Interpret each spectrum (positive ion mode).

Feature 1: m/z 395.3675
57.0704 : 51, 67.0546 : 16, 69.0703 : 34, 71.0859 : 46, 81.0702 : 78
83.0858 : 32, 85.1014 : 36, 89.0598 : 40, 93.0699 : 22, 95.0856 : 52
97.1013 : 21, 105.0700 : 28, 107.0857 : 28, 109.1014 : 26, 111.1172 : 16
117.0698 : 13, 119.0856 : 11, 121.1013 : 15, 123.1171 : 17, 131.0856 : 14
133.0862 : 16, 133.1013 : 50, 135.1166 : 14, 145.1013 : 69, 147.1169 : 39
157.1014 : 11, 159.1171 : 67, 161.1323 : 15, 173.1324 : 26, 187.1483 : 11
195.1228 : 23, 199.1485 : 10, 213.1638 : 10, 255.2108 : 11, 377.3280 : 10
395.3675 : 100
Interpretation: Ion C29H47+, likely [M+H-2H2O]+ of C29H50O2; structure open. Class: Steroids and steroid derivatives. Retention time: 5.4 min.
Peak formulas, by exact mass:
  395.3675 = C29H47+ (precursor)
  255.2108 = C19H27+
  213.1638 = C16H21+
  199.1485 = C15H19+
  187.1483 = C14H19+
  173.1324 = C13H17+
  161.1323 = C12H17+
  159.1171 = C12H15+
  157.1014 = C12H13+
  147.1169 = C11H15+
  145.1013 = C11H13+
  135.1166 = C10H15+
  133.1013 = C10H13+
  131.0856 = C10H11+
  123.1171 = C9H15+
  121.1013 = C9H13+
  119.0856 = C9H11+
  117.0698 = C9H9+
  111.1172 = C8H15+
  109.1014 = C8H13+
  107.0857 = C8H11+
  105.0700 = C8H9+
  97.1013 = C7H13+
  95.0856 = C7H11+
  93.0699 = C7H9+
  85.1014 = C6H13+
  83.0858 = C6H11+
  81.0702 = C6H9+
  71.0859 = C5H11+
  69.0703 = C5H9+
  67.0546 = C5H7+
  57.0704 = C4H9+

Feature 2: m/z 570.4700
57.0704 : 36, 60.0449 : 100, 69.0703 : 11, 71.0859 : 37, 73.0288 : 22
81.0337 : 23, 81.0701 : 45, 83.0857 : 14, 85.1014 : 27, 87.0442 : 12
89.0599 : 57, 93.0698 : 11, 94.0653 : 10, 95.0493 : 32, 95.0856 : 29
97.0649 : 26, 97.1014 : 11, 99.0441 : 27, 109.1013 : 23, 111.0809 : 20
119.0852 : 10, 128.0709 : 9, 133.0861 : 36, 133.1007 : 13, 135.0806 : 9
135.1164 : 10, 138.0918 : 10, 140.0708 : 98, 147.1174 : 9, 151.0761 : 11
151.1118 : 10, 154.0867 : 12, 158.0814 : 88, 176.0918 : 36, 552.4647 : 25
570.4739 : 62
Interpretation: Ion formula probably C33H64NO6+. Class: Glycerolipids. This scan alone may not settle the call. Retention time: 5.8 min.
Peak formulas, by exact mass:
  570.4739 = C33H64NO6+ (precursor)
  552.4647 = C33H62NO5+ (H2O lost)
  176.0918 = C7H14NO4+
  158.0814 = C7H12NO3+
  154.0867 = C8H12NO2+
  151.1118 = C10H15O+
  151.0761 = C9H11O2+
  147.1174 = C11H15+
  135.1164 = C10H15+
  135.0806 = C9H11O+
  133.1007 = C10H13+
  119.0852 = C9H11+
  111.0809 = C7H11O+
  109.1013 = C8H13+
  99.0441 = C5H7O2+
  97.1014 = C7H13+
  97.0649 = C6H9O+
  95.0856 = C7H11+
  95.0493 = C6H7O+
  93.0698 = C7H9+
  87.0442 = C4H7O2+
  85.1014 = C6H13+
  83.0857 = C6H11+
  81.0701 = C6H9+
  81.0337 = C5H5O+
  73.0288 = C3H5O2+
  71.0859 = C5H11+
  69.0703 = C5H9+
  57.0704 = C4H9+

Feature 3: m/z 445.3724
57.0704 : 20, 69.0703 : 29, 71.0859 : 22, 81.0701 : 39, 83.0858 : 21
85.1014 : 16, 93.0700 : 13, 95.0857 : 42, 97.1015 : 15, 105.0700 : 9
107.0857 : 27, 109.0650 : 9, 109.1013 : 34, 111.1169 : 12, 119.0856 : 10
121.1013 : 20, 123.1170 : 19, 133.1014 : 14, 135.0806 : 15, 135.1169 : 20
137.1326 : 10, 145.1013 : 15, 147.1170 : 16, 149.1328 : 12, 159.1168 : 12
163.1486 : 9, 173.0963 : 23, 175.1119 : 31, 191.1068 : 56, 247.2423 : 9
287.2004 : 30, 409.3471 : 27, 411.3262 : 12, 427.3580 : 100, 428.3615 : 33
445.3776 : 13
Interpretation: Fragments with one fitting formula: 163.1486 C12H19+, 159.1168 C12H15+, 149.1328 C11H17+, 147.1170 C11H15+, 145.1013 C11H13+, 137.1326 C10H17+, 135.1169 C10H15+, 133.1014 C10H13+, 123.1170 C9H15+, 121.1013 C9H13+, 119.0856 C9H11+, 111.1169 C8H15+, 109.1013 C8H13+, 107.0857 C8H11+, 105.0700 C8H9+, 97.1015 C7H13+, 95.0857 C7H11+, 93.0700 C7H9+, 85.1014 C6H13+, 83.0858 C6H11+, 81.0701 C6H9+, 71.0859 C5H11+, 69.0703 C5H9+, 57.0704 C4H9+. Retention time: 5.2 min.

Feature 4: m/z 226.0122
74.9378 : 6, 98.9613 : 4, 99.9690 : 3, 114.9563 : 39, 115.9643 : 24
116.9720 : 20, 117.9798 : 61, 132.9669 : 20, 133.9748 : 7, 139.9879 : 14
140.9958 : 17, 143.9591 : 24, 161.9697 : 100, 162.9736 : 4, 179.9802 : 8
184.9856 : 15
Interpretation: Reads as inorganic or metal-containing ion. Retention time: 5.7 min.

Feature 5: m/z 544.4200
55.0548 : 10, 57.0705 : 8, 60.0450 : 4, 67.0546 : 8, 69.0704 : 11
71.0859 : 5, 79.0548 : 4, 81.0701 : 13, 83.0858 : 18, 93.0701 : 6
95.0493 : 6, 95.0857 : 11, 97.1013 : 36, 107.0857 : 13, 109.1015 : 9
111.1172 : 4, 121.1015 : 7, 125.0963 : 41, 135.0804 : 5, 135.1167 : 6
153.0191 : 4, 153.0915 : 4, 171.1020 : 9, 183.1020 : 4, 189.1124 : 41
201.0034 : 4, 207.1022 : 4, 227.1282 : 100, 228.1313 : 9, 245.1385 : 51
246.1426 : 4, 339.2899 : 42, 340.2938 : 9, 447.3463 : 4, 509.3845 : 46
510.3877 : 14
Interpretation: Ion formula probably C30H58NO7+. Retention time: 5.4 min.
Peak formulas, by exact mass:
  509.3845 = C30H53O6+ (H2O + NH3 lost)
  339.2899 = C21H39O3+
  245.1385 = C12H21O5+
  227.1282 = C12H19O4+
  207.1022 = C12H15O3+
  189.1124 = C9H17O4+
  171.1020 = C9H15O3+
  153.0915 = C9H13O2+
  153.0191 = C7H5O4+
  135.1167 = C10H15+
  135.0804 = C9H11O+
  125.0963 = C8H13O+
  121.1015 = C9H13+
  109.1015 = C8H13+
  107.0857 = C8H11+
  97.1013 = C7H13+
  95.0857 = C7H11+
  95.0493 = C6H7O+
  93.0701 = C7H9+
  83.0858 = C6H11+
  81.0701 = C6H9+
  71.0859 = C5H11+
  69.0704 = C5H9+
  67.0546 = C5H7+
  57.0705 = C4H9+
  55.0548 = C4H7+

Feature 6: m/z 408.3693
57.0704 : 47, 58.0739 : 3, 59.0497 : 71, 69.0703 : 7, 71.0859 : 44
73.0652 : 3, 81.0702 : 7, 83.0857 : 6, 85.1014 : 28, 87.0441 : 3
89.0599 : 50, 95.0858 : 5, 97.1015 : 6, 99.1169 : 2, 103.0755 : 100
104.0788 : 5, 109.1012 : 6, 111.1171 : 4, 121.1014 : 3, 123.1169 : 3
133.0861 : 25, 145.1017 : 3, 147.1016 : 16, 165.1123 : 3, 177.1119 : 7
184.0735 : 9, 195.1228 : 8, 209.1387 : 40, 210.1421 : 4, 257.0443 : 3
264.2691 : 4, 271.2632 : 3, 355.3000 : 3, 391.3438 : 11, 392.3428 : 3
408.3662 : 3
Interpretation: Tentatively 1-[2-[2-[2-(2-methoxyethoxy)ethoxy]ethoxy]ethoxy]tridecane, CCCCCCCCCCCCCOCCOCCOCCOCCOC or a related isomer (C22H46O5, [M+NH4]+). Class: Organooxygen compounds. Retention time: 5.2 min.
Structure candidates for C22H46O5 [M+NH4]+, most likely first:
  1-[2-[2-[2-(2-methoxyethoxy)ethoxy]ethoxy]ethoxy]tridecane, CCCCCCCCCCCCCOCCOCCOCCOCCOC (0.70)
  2-[2-[2-(2-tetradecoxyethoxy)ethoxy]ethoxy]ethanol, CCCCCCCCCCCCCCOCCOCCOCCOCCO (0.05)
  none of these (0.25)
Peak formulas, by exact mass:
  408.3662 = C22H50NO5+ (precursor)
  391.3438 = C22H47O5+ (NH3 lost)
  209.1387 = C9H21O5+
  195.1228 = C8H19O5+
  147.1016 = C7H15O3+
  111.1171 = C8H15+
  109.1012 = C8H13+
  103.0755 = C5H11O2+
  97.1015 = C7H13+
  95.0858 = C7H11+
  85.1014 = C6H13+
  83.0857 = C6H11+
  81.0702 = C6H9+
  71.0859 = C5H11+
  69.0703 = C5H9+
  59.0497 = C3H7O+
  57.0704 = C4H9+

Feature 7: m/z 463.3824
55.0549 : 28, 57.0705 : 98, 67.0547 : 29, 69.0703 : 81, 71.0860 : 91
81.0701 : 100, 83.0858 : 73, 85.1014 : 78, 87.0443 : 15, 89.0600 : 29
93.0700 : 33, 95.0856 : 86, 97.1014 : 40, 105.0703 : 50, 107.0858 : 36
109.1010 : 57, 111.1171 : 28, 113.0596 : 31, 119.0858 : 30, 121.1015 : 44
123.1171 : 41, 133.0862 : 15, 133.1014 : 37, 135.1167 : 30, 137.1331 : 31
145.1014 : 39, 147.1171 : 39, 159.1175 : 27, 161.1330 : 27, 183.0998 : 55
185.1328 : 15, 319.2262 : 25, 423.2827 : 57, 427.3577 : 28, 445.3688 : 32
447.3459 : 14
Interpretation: Fragments with one fitting formula: 161.1330 C12H17+, 159.1175 C12H15+, 147.1171 C11H15+, 145.1014 C11H13+, 137.1331 C10H17+, 135.1167 C10H15+, 133.1014 C10H13+, 123.1171 C9H15+, 121.1015 C9H13+, 119.0858 C9H11+, 111.1171 C8H15+, 109.1010 C8H13+, 107.0858 C8H11+, 105.0703 C8H9+, 97.1014 C7H13+, 95.0856 C7H11+, 93.0700 C7H9+, 89.0600 C4H9O2+, 87.0443 C4H7O2+, 85.1014 C6H13+, 83.0858 C6H11+, 81.0701 C6H9+, 71.0860 C5H11+, 69.0703 C5H9+, 67.0547 C5H7+, 57.0705 C4H9+, 55.0549 C4H7+. Possible markers: 89.0600 (polyethylene glycol unit). Retention time: 5.3 min.

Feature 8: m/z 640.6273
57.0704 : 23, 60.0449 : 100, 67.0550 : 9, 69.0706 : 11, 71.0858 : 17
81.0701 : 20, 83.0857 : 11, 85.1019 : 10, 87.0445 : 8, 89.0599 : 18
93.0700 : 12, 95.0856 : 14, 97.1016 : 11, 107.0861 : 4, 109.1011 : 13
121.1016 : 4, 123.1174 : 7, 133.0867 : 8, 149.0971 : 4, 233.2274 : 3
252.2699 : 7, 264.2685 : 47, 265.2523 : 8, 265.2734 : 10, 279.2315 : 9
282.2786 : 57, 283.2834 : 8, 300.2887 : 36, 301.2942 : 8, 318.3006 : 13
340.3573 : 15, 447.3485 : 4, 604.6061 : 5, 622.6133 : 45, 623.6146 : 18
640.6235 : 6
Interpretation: A weak lead: Cer 40:0;O3, C40H81NO4, [M+H]+. Retention time: 5.7 min.
Peak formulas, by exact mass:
  640.6235 = C40H82NO4+ (precursor)
  622.6133 = C40H80NO3+ (H2O lost)
  604.6061 = C40H78NO2+ (2 H2O lost)
  340.3573 = C22H46NO+
  318.3006 = C18H40NO3+
  300.2887 = C18H38NO2+
  282.2786 = C18H36NO+
  279.2315 = C18H31O2+
  265.2523 = C18H33O+
  264.2685 = C18H34N+
  252.2699 = C17H34N+
  123.1174 = C9H15+
  109.1011 = C8H13+
  97.1016 = C7H13+
  95.0856 = C7H11+
  93.0700 = C7H9+
  87.0445 = C4H7O2+
  85.1019 = C6H13+
  83.0857 = C6H11+
  81.0701 = C6H9+
  71.0858 = C5H11+
  69.0706 = C5H9+
  67.0550 = C5H7+
  60.0449 = C2H6NO+
  57.0704 = C4H9+

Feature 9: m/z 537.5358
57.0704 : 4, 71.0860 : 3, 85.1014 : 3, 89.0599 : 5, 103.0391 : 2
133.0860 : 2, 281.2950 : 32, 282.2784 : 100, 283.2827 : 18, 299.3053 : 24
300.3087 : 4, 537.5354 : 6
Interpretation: Tentatively N-[2-(hexadecanoylamino)ethyl]hexadecanamide, CCCCCCCCCCCCCCCC(=O)NCCNC(=O)CCCCCCCCCCCCCCC or a related isomer (C34H68N2O2, [M+H]+). Class: Fatty Acyls. Retention time: 5.4 min.
Structure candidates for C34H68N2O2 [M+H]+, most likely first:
  N-[2-(hexadecanoylamino)ethyl]hexadecanamide, CCCCCCCCCCCCCCCC(=O)NCCNC(=O)CCCCCCCCCCCCCCC (0.67)
  none of these (0.33)
Peak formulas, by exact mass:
  537.5354 = C34H69N2O2+ (precursor)
  299.3053 = C18H39N2O+
  282.2784 = C18H36NO+
  281.2950 = C18H37N2+

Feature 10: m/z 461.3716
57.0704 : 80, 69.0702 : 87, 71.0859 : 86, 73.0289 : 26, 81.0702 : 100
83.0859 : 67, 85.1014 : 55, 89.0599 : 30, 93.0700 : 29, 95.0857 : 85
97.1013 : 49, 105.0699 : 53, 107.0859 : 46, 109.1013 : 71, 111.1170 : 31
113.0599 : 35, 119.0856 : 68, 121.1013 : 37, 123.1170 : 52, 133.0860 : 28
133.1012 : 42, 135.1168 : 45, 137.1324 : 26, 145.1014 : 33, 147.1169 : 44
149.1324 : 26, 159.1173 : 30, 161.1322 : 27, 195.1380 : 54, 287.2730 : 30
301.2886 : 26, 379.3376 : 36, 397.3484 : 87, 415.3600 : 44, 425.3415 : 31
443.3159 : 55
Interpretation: Fragments with one fitting formula: 161.1322 C12H17+, 159.1173 C12H15+, 149.1324 C11H17+, 147.1169 C11H15+, 145.1014 C11H13+, 137.1324 C10H17+, 135.1168 C10H15+, 133.1012 C10H13+, 123.1170 C9H15+, 121.1013 C9H13+, 119.0856 C9H11+, 111.1170 C8H15+, 109.1013 C8H13+, 107.0859 C8H11+, 105.0699 C8H9+, 97.1013 C7H13+, 95.0857 C7H11+, 93.0700 C7H9+, 89.0599 C4H9O2+, 85.1014 C6H13+, 83.0859 C6H11+, 81.0702 C6H9+, 73.0289 C3H5O2+, 71.0859 C5H11+, 69.0702 C5H9+, 57.0704 C4H9+. Possible markers: 89.0599 (polyethylene glycol unit). Retention time: 5.3 min.

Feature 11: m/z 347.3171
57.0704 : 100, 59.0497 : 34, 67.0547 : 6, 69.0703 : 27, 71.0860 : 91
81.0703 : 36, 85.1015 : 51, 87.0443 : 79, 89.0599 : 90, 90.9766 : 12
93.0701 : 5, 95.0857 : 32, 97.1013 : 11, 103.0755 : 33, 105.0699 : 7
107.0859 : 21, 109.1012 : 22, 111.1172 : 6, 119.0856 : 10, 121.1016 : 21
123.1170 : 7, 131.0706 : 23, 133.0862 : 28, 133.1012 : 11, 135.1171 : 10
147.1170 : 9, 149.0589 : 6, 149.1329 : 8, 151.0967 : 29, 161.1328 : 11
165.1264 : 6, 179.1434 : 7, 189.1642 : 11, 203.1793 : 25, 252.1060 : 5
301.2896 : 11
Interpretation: Ion formula probably C20H43O4+. This ion alone may not settle the call. Retention time: 5.2 min.
Peak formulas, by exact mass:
  189.1642 = C14H21+
  179.1434 = C12H19O+
  161.1328 = C12H17+
  151.0967 = C6H15O4+
  149.1329 = C11H17+
  147.1170 = C11H15+
  135.1171 = C10H15+
  133.1012 = C10H13+
  131.0706 = C6H11O3+
  123.1170 = C9H15+
  121.1016 = C9H13+
  119.0856 = C9H11+
  111.1172 = C8H15+
  109.1012 = C8H13+
  107.0859 = C8H11+
  105.0699 = C8H9+
  103.0755 = C5H11O2+
  97.1013 = C7H13+
  95.0857 = C7H11+
  93.0701 = C7H9+
  87.0443 = C4H7O2+
  85.1015 = C6H13+
  81.0703 = C6H9+
  71.0860 = C5H11+
  69.0703 = C5H9+
  67.0547 = C5H7+
  59.0497 = C3H7O+
  57.0704 = C4H9+

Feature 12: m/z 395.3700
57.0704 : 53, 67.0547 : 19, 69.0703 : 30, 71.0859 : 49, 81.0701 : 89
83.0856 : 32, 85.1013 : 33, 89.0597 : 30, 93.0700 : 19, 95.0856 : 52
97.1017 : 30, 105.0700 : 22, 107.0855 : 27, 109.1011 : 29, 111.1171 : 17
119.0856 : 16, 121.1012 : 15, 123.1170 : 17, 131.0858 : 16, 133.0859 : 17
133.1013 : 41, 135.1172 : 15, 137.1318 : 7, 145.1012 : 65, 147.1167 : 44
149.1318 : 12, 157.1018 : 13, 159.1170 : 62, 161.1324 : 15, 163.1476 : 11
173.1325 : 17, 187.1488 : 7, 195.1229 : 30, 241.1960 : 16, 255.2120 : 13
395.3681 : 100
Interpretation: Ion C29H47+, likely [M+H-2H2O]+ of C29H50O2; structure open. Class: Steroids and steroid derivatives. Retention time: 5.7 min.
Peak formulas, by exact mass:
  395.3681 = C29H47+ (precursor)
  255.2120 = C19H27+
  241.1960 = C18H25+
  187.1488 = C14H19+
  173.1325 = C13H17+
  163.1476 = C12H19+
  161.1324 = C12H17+
  159.1170 = C12H15+
  157.1018 = C12H13+
  149.1318 = C11H17+
  147.1167 = C11H15+
  145.1012 = C11H13+
  137.1318 = C10H17+
  135.1172 = C10H15+
  133.1013 = C10H13+
  131.0858 = C10H11+
  123.1170 = C9H15+
  121.1012 = C9H13+
  119.0856 = C9H11+
  111.1171 = C8H15+
  109.1011 = C8H13+
  107.0855 = C8H11+
  105.0700 = C8H9+
  97.1017 = C7H13+
  95.0856 = C7H11+
  93.0700 = C7H9+
  85.1013 = C6H13+
  83.0856 = C6H11+
  81.0701 = C6H9+
  71.0859 = C5H11+
  69.0703 = C5H9+
  67.0547 = C5H7+
  57.0704 = C4H9+

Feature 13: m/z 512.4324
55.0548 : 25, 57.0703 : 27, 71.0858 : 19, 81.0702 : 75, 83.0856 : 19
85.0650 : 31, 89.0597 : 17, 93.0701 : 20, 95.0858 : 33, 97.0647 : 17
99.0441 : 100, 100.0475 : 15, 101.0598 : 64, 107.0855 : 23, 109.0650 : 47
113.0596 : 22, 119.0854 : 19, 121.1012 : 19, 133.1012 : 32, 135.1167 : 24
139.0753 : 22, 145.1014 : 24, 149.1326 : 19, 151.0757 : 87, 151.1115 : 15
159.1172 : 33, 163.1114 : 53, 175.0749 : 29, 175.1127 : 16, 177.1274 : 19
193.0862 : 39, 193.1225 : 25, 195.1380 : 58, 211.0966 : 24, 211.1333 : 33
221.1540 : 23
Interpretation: Ion C30H58NO5+, likely [M+NH4]+ of C30H54O5; structure open. This scan alone may not settle the call. Retention time: 5.7 min.
Peak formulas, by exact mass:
  221.1540 = C14H21O2+
  211.1333 = C12H19O3+
  211.0966 = C11H15O4+
  195.1380 = C12H19O2+
  193.1225 = C12H17O2+
  193.0862 = C11H13O3+
  177.1274 = C12H17O+
  175.1127 = C12H15O+
  175.0749 = C11H11O2+
  163.1114 = C11H15O+
  159.1172 = C12H15+
  151.1115 = C10H15O+
  151.0757 = C9H11O2+
  149.1326 = C11H17+
  145.1014 = C11H13+
  139.0753 = C8H11O2+
  135.1167 = C10H15+
  133.1012 = C10H13+
  121.1012 = C9H13+
  119.0854 = C9H11+
  113.0596 = C6H9O2+
  109.0650 = C7H9O+
  107.0855 = C8H11+
  101.0598 = C5H9O2+
  99.0441 = C5H7O2+
  97.0647 = C6H9O+
  95.0858 = C7H11+
  93.0701 = C7H9+
  85.0650 = C5H9O+
  83.0856 = C6H11+
  81.0702 = C6H9+
  71.0858 = C5H11+
  57.0703 = C4H9+
  55.0548 = C4H7+

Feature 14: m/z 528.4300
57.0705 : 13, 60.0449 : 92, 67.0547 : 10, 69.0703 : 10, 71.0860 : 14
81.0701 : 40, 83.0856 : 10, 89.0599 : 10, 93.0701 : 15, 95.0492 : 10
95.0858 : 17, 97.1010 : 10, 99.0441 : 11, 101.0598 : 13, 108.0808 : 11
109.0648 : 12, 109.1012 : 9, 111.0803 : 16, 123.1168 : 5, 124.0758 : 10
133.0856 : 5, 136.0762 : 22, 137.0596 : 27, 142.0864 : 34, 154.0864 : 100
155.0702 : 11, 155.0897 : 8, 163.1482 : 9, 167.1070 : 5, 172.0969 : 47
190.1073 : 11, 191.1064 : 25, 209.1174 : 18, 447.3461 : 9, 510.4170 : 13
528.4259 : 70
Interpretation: Fragments with one fitting formula: 163.1482 C12H19+, 136.0762 C8H10NO+, 123.1168 C9H15+, 109.1012 C8H13+, 108.0808 C7H10N+, 97.1010 C7H13+, 95.0858 C7H11+, 93.0701 C7H9+, 89.0599 C4H9O2+, 83.0856 C6H11+, 81.0701 C6H9+, 71.0860 C5H11+, 69.0703 C5H9+, 67.0547 C5H7+, 60.0449 C2H6NO+, 57.0705 C4H9+. Possible markers: 136.0762 (tyrosine immonium). Candidate ion formulas, none certain: C29H59N3O3P+ 0.12. Retention time: 5.5 min.

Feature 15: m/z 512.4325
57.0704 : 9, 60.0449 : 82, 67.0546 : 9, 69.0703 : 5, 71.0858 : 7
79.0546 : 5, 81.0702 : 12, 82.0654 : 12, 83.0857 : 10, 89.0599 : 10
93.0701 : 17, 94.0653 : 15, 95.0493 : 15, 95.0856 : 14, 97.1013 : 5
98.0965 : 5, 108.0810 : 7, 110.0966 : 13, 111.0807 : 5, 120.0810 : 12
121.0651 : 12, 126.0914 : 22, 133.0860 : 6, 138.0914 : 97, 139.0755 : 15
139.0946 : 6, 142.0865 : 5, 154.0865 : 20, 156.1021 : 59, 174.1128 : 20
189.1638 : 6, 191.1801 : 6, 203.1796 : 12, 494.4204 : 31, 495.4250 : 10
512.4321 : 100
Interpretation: Ion formula probably C30H58NO5+. This scan alone may not settle the call. Retention time: 5.5 min.
Peak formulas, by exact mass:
  512.4321 = C30H58NO5+ (precursor)
  494.4204 = C30H56NO4+ (H2O lost)
  203.1796 = C15H23+
  191.1801 = C14H23+
  189.1638 = C14H21+
  174.1128 = C8H16NO3+
  156.1021 = C8H14NO2+
  154.0865 = C8H12NO2+
  139.0755 = C8H11O2+
  121.0651 = C8H9O+
  111.0807 = C7H11O+
  97.1013 = C7H13+
  95.0856 = C7H11+
  95.0493 = C6H7O+
  93.0701 = C7H9+
  83.0857 = C6H11+
  81.0702 = C6H9+
  79.0546 = C6H7+
  71.0858 = C5H11+
  69.0703 = C5H9+
  67.0546 = C5H7+
  57.0704 = C4H9+

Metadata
Species: Homo sapiens
Acquired on: Q Exactive
Study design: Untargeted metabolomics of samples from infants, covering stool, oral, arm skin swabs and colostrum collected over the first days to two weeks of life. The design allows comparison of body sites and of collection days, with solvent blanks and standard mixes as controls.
Material: feces
Extract: ethanol-water (9:1)
Method: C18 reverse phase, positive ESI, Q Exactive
Time: day 2
MassIVE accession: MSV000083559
